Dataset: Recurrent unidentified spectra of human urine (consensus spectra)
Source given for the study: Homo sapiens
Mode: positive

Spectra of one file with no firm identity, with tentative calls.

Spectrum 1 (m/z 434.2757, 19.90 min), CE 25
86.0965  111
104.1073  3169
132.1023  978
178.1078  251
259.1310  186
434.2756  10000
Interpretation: By mass alone: 132.1023 C6H14NO2+, 104.1073 C5H14NO+. Commonly read as 104.1073 (choline), though other structures fit. Formula candidates: C21H40NO8+ (score 0.66, explains 75%). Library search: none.

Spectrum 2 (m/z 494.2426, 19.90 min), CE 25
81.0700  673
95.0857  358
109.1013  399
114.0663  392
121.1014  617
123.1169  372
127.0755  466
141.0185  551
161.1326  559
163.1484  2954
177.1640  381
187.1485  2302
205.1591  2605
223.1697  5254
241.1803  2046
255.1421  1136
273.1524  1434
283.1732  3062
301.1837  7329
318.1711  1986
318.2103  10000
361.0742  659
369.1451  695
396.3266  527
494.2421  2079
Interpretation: Mass differences fit C6H8O6 to 318.2103. By mass alone: 163.1484 C12H19+, 161.1326 C12H17+, 141.0185 C6H5O4+, 121.1014 C9H13+, 81.0700 C6H9+. Formula candidates: C22H40NO9S+ (score 0.31, explains 89%). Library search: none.

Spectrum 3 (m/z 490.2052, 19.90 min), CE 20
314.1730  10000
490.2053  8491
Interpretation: Mass differences fit C6H8O6 to 314.1730. Tentative composition C23H33NNaO9+. Estimated probability 0.69.

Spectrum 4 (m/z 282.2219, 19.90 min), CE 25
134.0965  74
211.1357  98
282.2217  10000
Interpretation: The ion is C20H28N+. Estimated probability 0.99.

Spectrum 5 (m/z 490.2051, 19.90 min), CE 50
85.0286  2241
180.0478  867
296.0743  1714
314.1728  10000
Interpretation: Mass differences fit C6H8O6 to 314.1728. Fragment formulas: 314.1728 C17H25NNaO3+, 296.0743 C11H15NNaO7+, 85.0286 C4H5O2+. Tentative composition C23H33NNaO9+. Estimated probability 0.69.

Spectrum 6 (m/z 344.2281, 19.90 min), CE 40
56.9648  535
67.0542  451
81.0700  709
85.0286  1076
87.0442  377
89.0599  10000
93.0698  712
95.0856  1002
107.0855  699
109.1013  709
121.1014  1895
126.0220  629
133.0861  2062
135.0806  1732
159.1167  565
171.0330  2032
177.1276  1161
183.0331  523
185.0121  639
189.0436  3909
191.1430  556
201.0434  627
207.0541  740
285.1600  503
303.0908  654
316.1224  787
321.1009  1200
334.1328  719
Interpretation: [M+NH4]+ of C14H30O8; best candidate, uncertain: heptaethylene glycol, OCCOCCOCCOCCOCCOCCOCCO. Estimated probability 0.62.
Structure candidates for C14H30O8 [M+NH4]+, most likely first: 0.62 heptaethylene glycol, OCCOCCOCCOCCOCCOCCOCCO | 0.38 not listed

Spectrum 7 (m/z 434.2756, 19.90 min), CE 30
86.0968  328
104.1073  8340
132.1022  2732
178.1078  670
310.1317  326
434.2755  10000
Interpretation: By mass alone: 132.1022 C6H14NO2+, 104.1073 C5H14NO+. Commonly read as 104.1073 (choline), though other structures fit. Formula candidates: C21H40NO8+ (score 0.89, explains 88%). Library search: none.

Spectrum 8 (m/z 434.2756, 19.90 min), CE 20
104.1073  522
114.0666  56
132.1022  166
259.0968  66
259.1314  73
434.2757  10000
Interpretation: By mass alone: 132.1022 C6H14NO2+, 114.0666 C4H8N3O+, 104.1073 C5H14NO+. Commonly read as 104.1073 (choline), though other structures fit. No confident formula. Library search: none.
